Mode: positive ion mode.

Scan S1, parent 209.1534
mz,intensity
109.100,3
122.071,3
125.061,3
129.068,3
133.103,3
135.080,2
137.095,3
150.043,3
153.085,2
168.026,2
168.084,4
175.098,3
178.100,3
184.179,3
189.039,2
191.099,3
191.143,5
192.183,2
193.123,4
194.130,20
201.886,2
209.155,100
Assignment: Losses from the precursor: H2O to 191.143. Candidate ion formulas, none certain: C13H21O2+, score 0.82. If C13H21O2+: main product ions: 191.143 C13H19O+, 137.095 C9H13O+, 135.080 C9H11O+, 109.100 C8H13+. RT = 4.6 min

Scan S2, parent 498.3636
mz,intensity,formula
97.064,7,C6H9O+
99.080,5,C6H11O+
115.076,63,C6H11O2+
117.091,91,C6H13O2+
173.116,17,C9H17O3+
175.132,74,C9H19O3+
176.135,8,
197.081,5,C10H13O4+
231.160,19,C15H21NO+•
233.177,35,C15H23NO+•
251.197,6,
289.203,16,
291.216,22,C15H31O5+
307.209,5,C15H31O6+
347.241,5,
349.257,12,C18H37O6+
405.288,5,
453.038,5,
463.329,10,
481.341,19,
483.352,26,
498.361,100,C24H52NO9+ precursor
Assignment: Ion formula probably C24H52NO9+. This ion alone may not settle the call. Estimated probability 0.85. RT = 4.5 min

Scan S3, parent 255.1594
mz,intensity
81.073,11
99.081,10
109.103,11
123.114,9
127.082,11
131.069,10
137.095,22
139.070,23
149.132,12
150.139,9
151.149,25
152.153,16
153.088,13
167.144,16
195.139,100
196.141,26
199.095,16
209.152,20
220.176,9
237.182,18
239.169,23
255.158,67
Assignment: Composition C14H23O4+; not identified further. This scan alone may not settle the call. RT = 4.4 min

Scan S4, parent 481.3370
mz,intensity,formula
82.073,4,
97.061,5,
115.075,100,C6H11O2+
117.091,85,C6H13O2+
117.112,5,
131.922,6,
148.120,5,
152.080,4,
157.126,7,
167.101,8,
172.834,4,
173.114,11,
175.132,54,C9H19O3+
176.137,4,
179.122,5,
231.158,21,C12H23O4+
233.175,21,C12H25O4+
290.062,11,
291.220,9,
309.220,5,
479.309,5,
481.341,8,C24H49O9+ precursor
Assignment: Composition C24H49O9+; not identified further. This scan alone may not settle the call. Estimated probability 0.91. RT = 4.5 min

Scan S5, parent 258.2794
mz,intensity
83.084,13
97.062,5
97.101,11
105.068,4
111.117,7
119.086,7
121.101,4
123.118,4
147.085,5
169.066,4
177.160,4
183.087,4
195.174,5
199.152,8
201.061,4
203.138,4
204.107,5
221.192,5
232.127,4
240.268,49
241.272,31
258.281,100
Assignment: Losses from the precursor: H2O to 240.268. RT = 4.6 min

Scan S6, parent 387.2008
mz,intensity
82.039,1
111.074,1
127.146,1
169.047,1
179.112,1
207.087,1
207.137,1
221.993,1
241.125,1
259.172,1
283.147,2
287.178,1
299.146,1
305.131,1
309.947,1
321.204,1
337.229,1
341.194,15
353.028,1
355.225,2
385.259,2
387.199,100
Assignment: Losses from the precursor: CH2O2 to 341.194. Small ions: 82.039 C3H4N3+. RT = 4.6 min

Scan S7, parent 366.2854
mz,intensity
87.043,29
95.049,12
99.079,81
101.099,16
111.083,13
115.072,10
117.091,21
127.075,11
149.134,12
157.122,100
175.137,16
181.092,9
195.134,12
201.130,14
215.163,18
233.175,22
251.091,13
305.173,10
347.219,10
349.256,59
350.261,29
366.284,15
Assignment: Ion formula probably C18H40NO6+. RT = 4.5 min

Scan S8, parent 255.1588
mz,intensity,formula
97.102,5,
109.101,21,C8H13+
121.099,5,
123.082,5,
123.119,6,
125.089,6,
135.079,12,
136.124,6,
137.096,12,C9H13O+
139.077,9,
149.137,8,
153.090,10,C9H13O2+
177.127,10,C12H17O+ loss of C2H6O3
191.144,13,
193.155,9,
195.107,6,
195.138,100,C12H19O2+ loss of C2H4O2
196.140,15,
237.182,8,
238.246,8,
239.149,6,
255.158,53,C14H23O4+ precursor
Assignment: C14H23O4+; most likely C14H22O4 as [M+H]+. No structure assigned. Estimated probability 0.73. RT = 4.5 min

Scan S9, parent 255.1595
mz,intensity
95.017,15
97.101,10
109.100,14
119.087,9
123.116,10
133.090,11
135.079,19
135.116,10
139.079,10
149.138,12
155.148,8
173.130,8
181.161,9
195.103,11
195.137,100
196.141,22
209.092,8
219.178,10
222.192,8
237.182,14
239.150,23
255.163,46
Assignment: Ion formula probably C14H23O4+. RT = 4.4 min

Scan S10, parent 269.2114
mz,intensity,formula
79.054,4,C6H7+
81.069,9,C6H9+
83.084,5,C6H11+
93.069,7,C7H9+
95.017,6,
109.103,6,
122.107,4,
135.117,14,C10H15+
145.098,4,
147.114,8,
159.113,4,
163.109,5,
167.142,5,C11H19O+
175.148,6,C13H19+ loss of C3H10O3
193.160,5,
215.180,9,C16H23+ loss of 3 H2O
216.182,6,
233.189,20,C16H25O+ loss of 2 H2O
251.201,100,C16H27O2+ loss of H2O
252.203,13,
253.198,6,
269.210,70,C16H29O3+ precursor
Assignment: C16H29O3+; most likely C16H28O3 as [M+H]+. No structure assigned. Estimated probability 0.74. RT = 4.6 min

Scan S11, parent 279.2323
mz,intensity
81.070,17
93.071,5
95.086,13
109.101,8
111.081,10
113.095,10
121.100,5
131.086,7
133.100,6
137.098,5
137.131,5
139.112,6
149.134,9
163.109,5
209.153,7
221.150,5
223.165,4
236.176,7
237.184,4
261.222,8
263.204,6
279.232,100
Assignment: C18H31O2+; most likely C18H30O2 as [M+H]+. No structure assigned. RT = 4.6 min

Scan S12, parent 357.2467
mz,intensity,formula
79.055,9,C6H7+
81.070,23,C6H9+
95.014,13,
108.087,8,
157.066,10,
161.135,7,C9H21S+
171.083,12,C9H15OS+
173.061,8,
187.075,8,
201.098,8,
253.163,9,C15H25OS+
321.223,19,C20H33OS+ loss of 2 H2O
322.227,8,
323.243,8,
337.216,15,
338.226,8,
339.234,100,C20H35O2S+ loss of H2O
340.235,22,
341.199,7,
341.232,12,
355.237,20,
357.245,64,C20H37O3S+ precursor
Assignment: Ion formula probably C20H37O3S+. This scan alone may not settle the call. Estimated probability 0.58. RT = 4.4 min

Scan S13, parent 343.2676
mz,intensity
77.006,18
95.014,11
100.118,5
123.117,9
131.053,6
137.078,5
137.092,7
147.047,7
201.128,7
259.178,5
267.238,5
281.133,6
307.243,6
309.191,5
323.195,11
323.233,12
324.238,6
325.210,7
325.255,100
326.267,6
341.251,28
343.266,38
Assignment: Small ions: 123.117 C9H15+. Candidate ion formulas, none certain: C20H39O2S+, score 0.15. RT = 4.5 min

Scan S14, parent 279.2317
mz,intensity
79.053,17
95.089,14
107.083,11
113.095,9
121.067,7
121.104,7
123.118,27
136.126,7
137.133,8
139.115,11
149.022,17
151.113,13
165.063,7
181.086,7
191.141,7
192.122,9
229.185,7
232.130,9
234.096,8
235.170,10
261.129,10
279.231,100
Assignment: Composition C18H31O2+; not identified further. RT = 4.6 min

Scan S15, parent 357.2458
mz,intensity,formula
77.005,11,C2H5OS+
95.019,11,
95.051,7,
95.085,7,C7H11+
107.086,6,C8H11+
121.101,9,C9H13+
123.077,6,
147.109,6,
159.051,6,
171.086,6,
173.062,6,C8H13O2S+
191.107,5,C12H15O2+
269.162,6,
283.178,9,
321.224,29,C20H33OS+ loss of 2 H2O
323.226,6,
337.220,11,
339.236,100,C20H35O2S+ loss of H2O
340.245,15,
341.250,9,
355.185,6,
357.248,39,C20H37O3S+ precursor
Assignment: Ion formula probably C20H37O3S+. Estimated probability 0.60. RT = 4.5 min

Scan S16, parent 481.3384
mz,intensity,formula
79.056,4,
101.097,5,C6H13O+
115.075,72,C6H11O2+
117.090,100,C6H13O2+
118.092,5,
157.123,4,C9H17O2+
173.114,9,
175.132,38,C9H19O3+
176.136,8,
231.156,8,
232.162,5,
233.174,30,C12H25O4+
251.189,5,
289.196,6,
291.216,6,C15H31O5+
306.139,4,
349.260,5,C18H37O6+
407.287,4,
425.318,5,
443.830,4,
478.738,4,
479.254,5,
Assignment: Composition C24H49O9+; not identified further. This scan alone may not settle the call. Estimated probability 0.90. RT = 4.5 min

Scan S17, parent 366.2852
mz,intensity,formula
81.069,10,C6H9+
87.044,24,C4H7O2+
99.082,51,
100.083,11,
117.090,13,
123.039,18,
123.080,16,C8H11O+
149.062,10,
157.122,100,C9H17O2+
161.095,10,C11H13O+
163.076,19,C10H11O2+
172.064,11,
175.132,11,C9H19O3+
185.037,10,
215.161,11,
225.109,14,
239.176,10,
294.148,10,
342.014,10,
349.258,98,C18H37O6+ loss of NH3
350.253,10,C17H36NO6+ loss of CH4
350.309,10,
Assignment: Ion formula probably C18H40NO6+. Estimated probability 0.66. RT = 4.5 min

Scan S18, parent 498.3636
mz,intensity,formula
99.081,8,C6H11O+
115.074,31,C6H11O2+
116.079,4,
117.090,90,C6H13O2+
135.100,5,
173.116,5,
175.133,59,C9H19O3+
176.137,7,
228.082,3,
231.156,6,
233.173,32,C12H25O4+
234.180,7,
289.199,6,
291.219,11,
292.222,5,
367.270,4,C18H39O7+
425.314,3,
475.405,4,
481.341,24,
483.350,26,
484.359,8,
498.362,100,C24H52NO9+ precursor
Assignment: Ion formula probably C24H52NO9+. This ion alone may not settle the call. Estimated probability 0.89. RT = 4.5 min

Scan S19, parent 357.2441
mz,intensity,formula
77.007,7,
83.086,8,
95.015,7,C2H7O2S+
95.083,13,
121.102,7,
133.102,8,C10H13+
149.133,10,
173.063,10,C8H13O2S+
187.080,7,
243.211,10,C18H27+
245.228,9,C15H33S+
283.174,7,
284.174,7,
321.225,34,C20H33OS+ loss of 2 H2O
323.237,7,
337.220,9,
338.225,8,
339.237,100,C20H35O2S+ loss of H2O
340.239,12,
341.248,17,
355.226,9,
357.246,81,C20H37O3S+ precursor
Assignment: Ion formula probably C20H37O3S+. This scan alone may not settle the call. Estimated probability 0.56. RT = 4.5 min

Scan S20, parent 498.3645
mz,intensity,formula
99.078,8,
101.095,14,
115.076,52,C6H11O2+
117.091,100,C6H13O2+
118.093,7,
135.102,8,C6H15O3+
175.134,85,C12H17N+•
231.158,13,C12H23O4+
233.175,42,C12H25O4+
271.116,7,C13H19O6+
289.201,11,
291.214,14,
309.229,8,
347.238,14,
349.261,12,C21H35NO3+•
401.225,10,
407.294,16,
481.326,8,
482.345,12,
483.348,69,
484.357,9,
498.362,96,C24H52NO9+ precursor
Assignment: Ion formula probably C24H52NO9+. This ion alone may not settle the call. Estimated probability 0.82. RT = 4.5 min

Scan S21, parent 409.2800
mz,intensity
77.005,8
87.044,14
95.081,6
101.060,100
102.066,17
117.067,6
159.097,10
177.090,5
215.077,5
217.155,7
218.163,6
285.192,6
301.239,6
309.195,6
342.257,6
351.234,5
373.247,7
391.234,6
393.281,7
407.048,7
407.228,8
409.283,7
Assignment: Small ions: 101.060 C5H9O2+, 87.044 C4H7O2+. RT = 4.4 min

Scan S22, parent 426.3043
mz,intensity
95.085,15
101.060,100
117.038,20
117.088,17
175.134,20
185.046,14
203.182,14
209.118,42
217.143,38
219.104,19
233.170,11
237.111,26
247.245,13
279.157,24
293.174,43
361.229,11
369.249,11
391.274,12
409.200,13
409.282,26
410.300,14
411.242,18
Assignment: Small ions: 101.060 C5H9O2+, 95.085 C7H11+. RT = 4.4 min

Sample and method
MS platform: maXis
Study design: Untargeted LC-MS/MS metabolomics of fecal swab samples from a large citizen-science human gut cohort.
Run type: blank
Study: AmericanGut3K dataset
